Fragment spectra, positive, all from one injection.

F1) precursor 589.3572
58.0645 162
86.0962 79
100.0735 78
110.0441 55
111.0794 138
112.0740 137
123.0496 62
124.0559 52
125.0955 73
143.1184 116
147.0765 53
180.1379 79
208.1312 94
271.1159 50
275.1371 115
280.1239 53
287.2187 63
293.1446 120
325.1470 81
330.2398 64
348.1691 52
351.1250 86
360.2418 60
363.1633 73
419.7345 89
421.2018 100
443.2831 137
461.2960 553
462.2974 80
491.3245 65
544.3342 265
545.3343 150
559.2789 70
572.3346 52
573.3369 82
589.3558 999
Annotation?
Ion C29H50N4NaO7+, likely [M+Na]+ of C29H50N4O7; structure open. A better scan would help confirm this. Confidence 0.90. Observed at 7.9 min.
Peak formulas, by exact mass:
m/z 589.3558 C29H50N4NaO7+ (precursor)
m/z 573.3369 C29H48N3NaO7+•
m/z 544.3342 C28H47N3NaO6+
m/z 491.3245 C26H43N4O5+
m/z 363.1633 C15H24N4NaO5+
m/z 351.1250 C13H20N4NaO6+
m/z 325.1470 C12H22N4NaO5+
m/z 287.2187 C15H28N4Na+
m/z 208.1312 C10H19NNaO2+
m/z 180.1379 C11H18NO+
m/z 147.0765 C5H11N2O3+
m/z 143.1184 C7H15N2O+
m/z 125.0955 C8H13O+
m/z 111.0794 C7H11O+
m/z 110.0441 C2H8NO4+
m/z 86.0962 C5H12N+
m/z 58.0645 C3H8N+

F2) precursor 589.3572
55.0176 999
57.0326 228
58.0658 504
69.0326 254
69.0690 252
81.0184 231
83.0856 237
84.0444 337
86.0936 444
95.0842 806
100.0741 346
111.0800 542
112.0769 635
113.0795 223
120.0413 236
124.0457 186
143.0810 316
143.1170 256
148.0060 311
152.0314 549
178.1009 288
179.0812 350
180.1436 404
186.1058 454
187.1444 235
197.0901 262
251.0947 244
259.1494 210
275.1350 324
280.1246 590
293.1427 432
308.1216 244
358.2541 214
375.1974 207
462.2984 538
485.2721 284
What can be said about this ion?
Ion C29H50N4NaO7+, likely [M+Na]+ of C29H50N4O7; structure open. A better scan would help confirm this. Confidence 0.93. Observed at 7.9 min.
Peak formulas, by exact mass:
m/z 308.1216 C12H19N3NaO5+
m/z 293.1427 C8H22N4NaO6+
m/z 251.0947 C5H16N4NaO6+
m/z 197.0901 C7H14N2NaO3+
m/z 179.0812 C9H11N2O2+
m/z 152.0314 C5H7NNaO3+
m/z 143.1170 C7H15N2O+
m/z 143.0810 C6H11N2O2+
m/z 120.0413 C5H7NNaO+
m/z 111.0800 C7H11O+
m/z 84.0444 C4H6NO+
m/z 83.0856 C6H11+
m/z 81.0184 CH5O4+
m/z 69.0690 C5H9+
m/z 69.0326 C4H5O+
m/z 58.0658 C3H8N+
m/z 57.0326 C3H5O+
m/z 55.0176 C3H3O+

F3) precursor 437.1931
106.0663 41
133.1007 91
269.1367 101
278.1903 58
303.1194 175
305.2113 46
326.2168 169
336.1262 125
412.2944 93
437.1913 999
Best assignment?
Best ion formula, uncertain: C24H30NaO6+. A better scan would help confirm this. Observed at 7.9 min.

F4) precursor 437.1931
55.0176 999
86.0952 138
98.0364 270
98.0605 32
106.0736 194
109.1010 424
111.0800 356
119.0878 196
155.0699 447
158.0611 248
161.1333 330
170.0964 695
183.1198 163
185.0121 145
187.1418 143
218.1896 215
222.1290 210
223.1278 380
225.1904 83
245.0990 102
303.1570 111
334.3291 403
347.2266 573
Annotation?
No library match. No confident formula. Fragments with one fitting formula: 170.0964 C12H12N+, 109.1010 C8H13+, 55.0176 C3H3O+. Observed at 7.9 min.

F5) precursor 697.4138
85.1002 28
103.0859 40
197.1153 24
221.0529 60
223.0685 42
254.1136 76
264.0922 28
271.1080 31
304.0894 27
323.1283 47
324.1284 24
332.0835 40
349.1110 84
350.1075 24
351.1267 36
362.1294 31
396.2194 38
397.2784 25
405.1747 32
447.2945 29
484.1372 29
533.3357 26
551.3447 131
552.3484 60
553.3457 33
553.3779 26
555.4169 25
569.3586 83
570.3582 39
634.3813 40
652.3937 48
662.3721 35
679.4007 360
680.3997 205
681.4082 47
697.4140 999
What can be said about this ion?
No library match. No confident formula. Mass differences fit H2O to 679.4007, CH3NO to 652.3937. Fragments with one fitting formula: 103.0859 C4H11N2O+, 85.1002 C6H13+. Observed at 7.9 min.

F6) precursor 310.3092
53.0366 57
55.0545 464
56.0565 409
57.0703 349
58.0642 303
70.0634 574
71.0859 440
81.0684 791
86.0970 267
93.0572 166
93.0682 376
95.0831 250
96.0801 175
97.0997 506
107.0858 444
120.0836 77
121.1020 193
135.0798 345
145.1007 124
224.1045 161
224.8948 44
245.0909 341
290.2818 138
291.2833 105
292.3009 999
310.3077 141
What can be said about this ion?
Best ion formula, uncertain: C20H40NO+. Observed at 7.9 min.

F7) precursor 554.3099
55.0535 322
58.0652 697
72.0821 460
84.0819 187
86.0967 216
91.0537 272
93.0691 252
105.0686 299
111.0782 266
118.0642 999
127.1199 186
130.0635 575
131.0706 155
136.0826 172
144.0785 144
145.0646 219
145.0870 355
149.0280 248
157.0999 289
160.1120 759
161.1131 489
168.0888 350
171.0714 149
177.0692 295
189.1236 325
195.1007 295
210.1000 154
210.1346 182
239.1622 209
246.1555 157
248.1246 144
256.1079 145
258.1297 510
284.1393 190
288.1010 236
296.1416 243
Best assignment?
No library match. No confident formula. Fragments with one fitting formula: 160.1120 C11H14N+, 131.0706 C6H11O3+, 118.0642 C8H8N+, 93.0691 C7H9+, 91.0537 C7H7+, 86.0967 C5H12N+, 58.0652 C3H8N+, 55.0535 C4H7+. Observed at 8.0 min.

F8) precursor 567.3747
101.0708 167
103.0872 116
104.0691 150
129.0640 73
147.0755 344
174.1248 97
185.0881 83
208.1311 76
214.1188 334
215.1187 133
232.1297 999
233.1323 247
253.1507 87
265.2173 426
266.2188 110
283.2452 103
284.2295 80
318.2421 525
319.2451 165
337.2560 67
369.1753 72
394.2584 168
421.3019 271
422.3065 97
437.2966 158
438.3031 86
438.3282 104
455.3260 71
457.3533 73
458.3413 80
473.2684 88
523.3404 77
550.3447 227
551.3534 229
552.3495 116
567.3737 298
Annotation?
Ion C29H51N4O7+, likely [M+H]+ of C29H50N4O7; structure open. This ion alone may not settle the call. Confidence 0.90. Observed at 8.0 min.
Peak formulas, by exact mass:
m/z 567.3737 C29H51N4O7+ (precursor)
m/z 552.3495 C28H48N4O7+•
m/z 551.3534 C29H49N3O7+•
m/z 550.3447 C29H48N3O7+
m/z 523.3404 C28H47N2O7+
m/z 455.3260 C28H43N2O3+
m/z 437.2966 C19H41N4O7+
m/z 421.3019 C19H41N4O6+
m/z 394.2584 C22H36NO5+
m/z 369.1753 C16H25N4O6+
m/z 318.2421 C20H32NO2+
m/z 265.2173 C17H29O2+
m/z 253.1507 C8H21N4O5+
m/z 232.1297 C9H18N3O4+
m/z 215.1187 C13H15N2O+
m/z 214.1188 C9H16N3O3+
m/z 147.0755 C5H11N2O3+
m/z 103.0872 C4H11N2O+
m/z 101.0708 C4H9N2O+

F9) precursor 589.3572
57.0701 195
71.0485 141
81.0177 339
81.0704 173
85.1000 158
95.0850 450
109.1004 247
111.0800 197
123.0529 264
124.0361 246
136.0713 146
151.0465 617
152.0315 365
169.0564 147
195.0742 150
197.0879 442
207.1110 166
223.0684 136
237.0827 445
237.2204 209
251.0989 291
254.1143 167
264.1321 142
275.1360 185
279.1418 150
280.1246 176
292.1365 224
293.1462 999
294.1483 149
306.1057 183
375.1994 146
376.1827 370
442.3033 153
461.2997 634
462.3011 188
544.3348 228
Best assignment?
Ion C29H50N4NaO7+, likely [M+Na]+ of C29H50N4O7; structure open. A better scan would help confirm this. Confidence 0.91. Observed at 8.0 min.
Peak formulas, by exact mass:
m/z 544.3348 C28H47N3NaO6+
m/z 376.1827 C17H27N3NaO5+
m/z 375.1994 C17H28N4NaO4+
m/z 306.1057 C12H17N3NaO5+
m/z 292.1365 C10H23NNaO7+
m/z 264.1321 C11H19N3NaO3+
m/z 237.2204 C16H29O+
m/z 207.1110 C9H16N2NaO2+
m/z 197.0879 C4H13N4O5+
m/z 195.0742 C7H12N2NaO3+
m/z 152.0315 C5H7NNaO3+
m/z 136.0713 C3H10N3O3+
m/z 123.0529 C4H8N2NaO+
m/z 111.0800 C7H11O+
m/z 109.1004 C8H13+
m/z 95.0850 C7H11+
m/z 81.0704 C6H9+
m/z 71.0485 C4H7O+
m/z 57.0701 C4H9+

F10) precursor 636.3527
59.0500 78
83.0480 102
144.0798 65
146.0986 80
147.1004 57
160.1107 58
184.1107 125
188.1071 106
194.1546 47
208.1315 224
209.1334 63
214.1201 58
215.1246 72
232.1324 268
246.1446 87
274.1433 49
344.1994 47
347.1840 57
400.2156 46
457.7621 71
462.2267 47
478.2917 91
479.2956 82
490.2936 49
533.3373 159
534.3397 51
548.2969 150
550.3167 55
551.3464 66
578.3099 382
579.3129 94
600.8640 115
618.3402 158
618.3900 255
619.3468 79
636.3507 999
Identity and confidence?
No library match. No confident formula. Mass differences fit H2O to 618.3402, C6H10O4 to 490.2936. Fragments with one fitting formula: 144.0798 C10H10N+, 59.0500 C3H7O+. Observed at 8.0 min.

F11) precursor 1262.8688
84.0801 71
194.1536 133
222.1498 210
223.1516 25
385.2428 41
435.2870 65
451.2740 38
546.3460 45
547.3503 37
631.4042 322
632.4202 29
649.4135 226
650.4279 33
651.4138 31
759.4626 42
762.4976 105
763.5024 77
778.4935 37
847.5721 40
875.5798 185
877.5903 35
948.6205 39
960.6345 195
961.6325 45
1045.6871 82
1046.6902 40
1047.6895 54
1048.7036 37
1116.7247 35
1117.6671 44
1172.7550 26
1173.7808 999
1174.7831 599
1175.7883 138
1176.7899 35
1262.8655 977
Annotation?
Best ion formula, uncertain: C64H116N11O14+. Class: Peptidomimetics. Confidence 0.78. Observed at 8.0 min.
Peak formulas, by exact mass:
m/z 1262.8655 C64H116N11O14+ (precursor)
m/z 1174.7831 C59H104N11O13+
m/z 1173.7808 C60H105N10O13+
m/z 222.1498 C13H20NO2+
m/z 194.1536 C12H20NO+
m/z 84.0801 C5H10N+
Structure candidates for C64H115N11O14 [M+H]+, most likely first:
oxeclosporin, CC=CCC(C)C(O)C1C(=O)NC(CC)C(=O)N(C)CC(=O)N(C)C(CC(C)C)C(=O)NC(C(C)C)C(=O)N(C)C(CC(C)C)C(=O)NC(C)C(=O)NC(COCCO)C(=O)N(C)C(CC(C)C)C(=O)N(C)C(CC(C)C)C(=O)N(C)C(C(C)C)C(=O)N1C (0.20)
CC=CCC(C)C(O)C1C(=O)NC(CC)C(=O)N(C)C(C)C(=O)N(C)C(C(COC)COC)C(=O)NC(C(C)C)C(=O)N(C)C(CC(C)C)C(=O)NC(C)C(=O)NC(C)C(=O)N(C)C(CC(C)C)C(=O)N(C)C(CC(C)C)C(=O)N(C)C(C(C)C)C(=O)N1C (0.04)
CC=CCC(C)C(O)C1C(=O)NC(CC)C(=O)N(C)C(OCCO)C(=O)N(C)C(CC(C)C)C(=O)NC(C(C)C)C(=O)N(C)C(CC(C)C)C(=O)NC(C)C(=O)NC(C)C(=O)N(C)C(CC(C)C)C(=O)N(C)C(CC(C)C)C(=O)N(C)C(C(C)C)C(=O)N1C (0.04)
CC=CCC(C)C(O)C1C(=O)N(C)C(CC)C(=O)N(C)C(CO)C(=O)N(C)C(CC(C)(C)O)C(=O)NC(C(C)C)C(=O)N(C)C(CC(C)C)C(=O)NC(C)C(=O)NC(C)C(=O)N(C)C(CC(C)C)C(=O)N(C)C(CC(C)C)C(=O)N(C)C(C(C)C)C(=O)N1C (0.04)
CCOC(=O)CCCC(C)C(O)C1C(=O)NC(CC)C(=O)N(C)CC(=O)N(C)C(CC(C)C)C(=O)NC(C(C)C)C(=O)N(C)C(CC(C)C)C(=O)NC(C)C(=O)NC(C)C(=O)N(C)C(CC(C)C)C(=O)N(C)C(CC(C)C)C(=O)N(C)C(C(C)C)C(=O)N1C (0.04)
none of these (0.64)

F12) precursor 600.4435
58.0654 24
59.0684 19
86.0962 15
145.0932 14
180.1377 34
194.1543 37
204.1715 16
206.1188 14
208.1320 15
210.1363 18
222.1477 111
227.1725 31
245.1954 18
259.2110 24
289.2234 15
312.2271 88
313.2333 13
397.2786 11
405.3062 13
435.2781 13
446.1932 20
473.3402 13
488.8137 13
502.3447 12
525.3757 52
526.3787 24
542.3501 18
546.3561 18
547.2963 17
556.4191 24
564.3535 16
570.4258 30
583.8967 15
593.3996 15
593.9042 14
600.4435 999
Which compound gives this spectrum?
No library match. No confident formula. Fragments with one fitting formula: 86.0962 C5H12N+, 58.0654 C3H8N+. Observed at 8.1 min.

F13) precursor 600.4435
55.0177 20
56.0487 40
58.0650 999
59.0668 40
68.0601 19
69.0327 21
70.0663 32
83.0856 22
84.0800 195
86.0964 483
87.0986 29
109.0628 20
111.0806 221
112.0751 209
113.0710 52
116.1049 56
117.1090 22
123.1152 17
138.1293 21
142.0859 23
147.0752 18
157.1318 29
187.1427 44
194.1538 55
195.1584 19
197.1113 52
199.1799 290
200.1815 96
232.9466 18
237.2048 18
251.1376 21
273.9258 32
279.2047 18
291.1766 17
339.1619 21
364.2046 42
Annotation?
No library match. No confident formula. Fragments with one fitting formula: 113.0710 C5H9N2O+, 111.0806 C7H11O+, 86.0964 C5H12N+, 84.0800 C5H10N+, 58.0650 C3H8N+. Observed at 8.1 min.

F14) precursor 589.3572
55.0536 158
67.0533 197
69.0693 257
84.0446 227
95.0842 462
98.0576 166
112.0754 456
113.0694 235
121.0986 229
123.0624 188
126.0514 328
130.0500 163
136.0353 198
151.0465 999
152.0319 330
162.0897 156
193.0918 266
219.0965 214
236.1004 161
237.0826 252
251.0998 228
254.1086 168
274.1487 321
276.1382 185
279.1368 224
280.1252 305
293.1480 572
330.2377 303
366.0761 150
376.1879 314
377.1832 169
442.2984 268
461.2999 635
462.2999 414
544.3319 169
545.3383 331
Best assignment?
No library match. No confident formula. Fragments with one fitting formula: 130.0500 C5H8NO3+, 84.0446 C4H6NO+, 69.0693 C5H9+, 67.0533 C5H7+, 55.0536 C4H7+. Observed at 8.1 min.

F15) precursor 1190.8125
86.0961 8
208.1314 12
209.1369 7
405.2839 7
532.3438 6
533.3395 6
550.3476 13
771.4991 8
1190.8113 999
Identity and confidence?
Best ion formula, uncertain: C60H108N11O13+. Confidence 0.65. Observed at 8.1 min.
Peak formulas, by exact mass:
m/z 1190.8113 C60H108N11O13+ (precursor)
m/z 86.0961 C5H12N+
Structure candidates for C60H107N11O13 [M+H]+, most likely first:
CCC(=O)CC(O)CC(C)CC(NC(=O)C1CC(C)CN1C(=O)C=CC(C)CC)C(=O)NC(C(=O)NC(C)(C)C(=O)NC(CC(C)C)C(=O)NC(CC(C)C)C(=O)NC(C)(C)C(=O)NC(C)(C)C(=O)NCCC(=O)NC(C)CN)C(O)C(C)C (0.30)
CCC(=O)CC(O)CC(C)CC(NC(=O)C1CCCN1C(=O)C=CC(C)CC)C(=O)NC(C(=O)NC(C)(C)C(=O)NC(CC(C)C)C(=O)NC(CC(C)C)C(=O)NC(C)(C)C(=O)NC(C)(C)C(=O)NCCC(=O)NC(C)CNC)C(O)C(C)C (0.05)
CCC1NC(=O)C(C(O)C(C)CC=O)N(C)C(=O)C(C(C)C)N(C)C(=O)C(CC(C)C)N(C)C(=O)C(CC(C)C)N(C)C(=O)C(C)NC(=O)C(C)NC(=O)C(CC(C)C)N(C)C(=O)C(C(C)C)NC(=O)C(CC(C)C)N(C)C(=O)CN(C)C1=O (0.04)
CC=CCC(C)C(O)C1C(=O)NC(CC)C(=O)N(C)CC(=O)N(C)C(CC(C)C)C(=O)NC(CO)C(=O)N(C)C(CC(C)C)C(=O)NC(C)C(=O)NC(C)C(=O)N(C)C(CC(C)C)C(=O)N(C)C(CC(C)C)C(=O)N(C)C(C(C)C)C(=O)N1C (0.03)
none of these (0.58)

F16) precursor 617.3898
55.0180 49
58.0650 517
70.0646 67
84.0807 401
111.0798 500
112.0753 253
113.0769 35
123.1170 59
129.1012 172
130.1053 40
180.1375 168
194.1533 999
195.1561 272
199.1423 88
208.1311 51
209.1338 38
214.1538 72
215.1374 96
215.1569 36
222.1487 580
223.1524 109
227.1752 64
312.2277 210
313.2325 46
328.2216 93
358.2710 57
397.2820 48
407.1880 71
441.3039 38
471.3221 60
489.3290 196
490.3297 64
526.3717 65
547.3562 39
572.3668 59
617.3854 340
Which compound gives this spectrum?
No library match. No confident formula. Fragments with one fitting formula: 123.1170 C9H15+, 84.0807 C5H10N+, 70.0646 C4H8N+, 58.0650 C3H8N+. Observed at 8.2 min.

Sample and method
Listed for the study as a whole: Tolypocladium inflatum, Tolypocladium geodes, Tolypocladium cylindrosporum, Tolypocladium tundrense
Instrument: 6545 Q-TOF LC/MS
Preparation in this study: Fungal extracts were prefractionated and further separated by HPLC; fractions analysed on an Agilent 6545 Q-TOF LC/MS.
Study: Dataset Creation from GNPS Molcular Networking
